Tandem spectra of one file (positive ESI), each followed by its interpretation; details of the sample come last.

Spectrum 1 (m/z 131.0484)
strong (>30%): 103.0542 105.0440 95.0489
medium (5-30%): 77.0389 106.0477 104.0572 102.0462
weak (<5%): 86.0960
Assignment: Composition C9H7O+; not identified further. It comes off at 0.5 min.

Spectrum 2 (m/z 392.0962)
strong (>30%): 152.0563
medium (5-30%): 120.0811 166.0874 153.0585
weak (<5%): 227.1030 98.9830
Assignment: Ion C16H19NNaO9+, likely [M+Na]+ of C16H19NO9; structure open. A better scan would help confirm this. Confidence 0.79. It comes off at 0.6 min.
Structure candidates for C16H19NO9 [M+Na]+, most likely first: O=C(O)CC1(OC2OC(CO)C(O)C(O)C2O)C(=O)Nc2ccccc21 (12%); not listed (88%)
Assigned peaks: 120.0811 = C8H10N+; 152.0563 = C4H10NO5+; 227.1030 = C13H16NaO2+

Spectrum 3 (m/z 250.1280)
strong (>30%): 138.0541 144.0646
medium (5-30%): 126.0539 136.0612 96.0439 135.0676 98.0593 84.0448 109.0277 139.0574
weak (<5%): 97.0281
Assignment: Tentatively CCOC1OC(CO)C(O)C(O)C1NC(C)=O (C10H19NO6, [M+H]+). Class: Organooxygen compounds. Confidence 0.64. It comes off at 0.4 min.
Structure candidates for C10H19NO6 [M+H]+, most likely first: CCOC1OC(CO)C(O)C(O)C1NC(C)=O (64%); not listed (36%)
Assigned peaks: 84.0448 = C4H6NO+; 96.0439 = C5H6NO+; 97.0281 = C5H5O2+; 98.0593 = C5H8NO+; 109.0277 = C6H5O2+; 126.0539 = C6H8NO2+; 136.0612 = C4H10NO4+; 138.0541 = C7H8NO2+; 144.0646 = C6H10NO3+

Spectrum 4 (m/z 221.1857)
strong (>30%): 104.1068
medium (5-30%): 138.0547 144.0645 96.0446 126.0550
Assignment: By mass alone: 104.1068 C5H14NO+. Often a marker: 104.1068 (choline); isomers are possible. Candidate ion formulas, none certain: C10H25N2O3+ (score 0.21, explains 56%). It comes off at 0.3 min.

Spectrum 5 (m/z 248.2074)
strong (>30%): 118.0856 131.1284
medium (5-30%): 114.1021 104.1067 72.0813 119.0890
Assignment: By mass alone: 131.1284 C5H15N4+. Candidate ion formulas, none certain: C10H26N5O2+ (score 0.35, explains 86%). It comes off at 0.3 min.

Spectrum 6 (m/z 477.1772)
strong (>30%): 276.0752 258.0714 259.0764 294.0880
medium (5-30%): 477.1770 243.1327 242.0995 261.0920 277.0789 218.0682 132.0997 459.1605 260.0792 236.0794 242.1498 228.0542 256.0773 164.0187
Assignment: No annotation. It comes off at 0.7 min.

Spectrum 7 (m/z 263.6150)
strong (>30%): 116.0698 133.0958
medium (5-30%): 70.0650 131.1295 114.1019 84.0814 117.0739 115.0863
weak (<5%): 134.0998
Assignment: Unknown. It comes off at 0.2 min.

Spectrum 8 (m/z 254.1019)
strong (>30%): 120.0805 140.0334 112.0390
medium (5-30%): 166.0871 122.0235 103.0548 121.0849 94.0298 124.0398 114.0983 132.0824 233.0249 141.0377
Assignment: Ion C12H16NO5+, likely [M+H]+ of C12H15NO5; structure open. Confidence 0.87. It comes off at 0.8 min.
Assigned peaks: 94.0298 = C5H4NO+; 103.0548 = C8H7+; 112.0390 = C5H6NO2+; 120.0805 = C8H10N+; 122.0235 = C6H4NO2+; 124.0398 = C6H6NO2+; 140.0334 = C6H6NO3+; 166.0871 = C9H12NO2+ (loss of C3H4O3)

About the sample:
Source given for the study: food metagenome
Acquired on: maXis
Sample metadata: material: food; method: C18 reverse phase, positive ESI, maXis Impact HD; extract: ethanol-water
Data set: GFOP - Food - Plate1-26;28
Keywords: Food, Global FoodOmics, GFOP, Beverage
Repository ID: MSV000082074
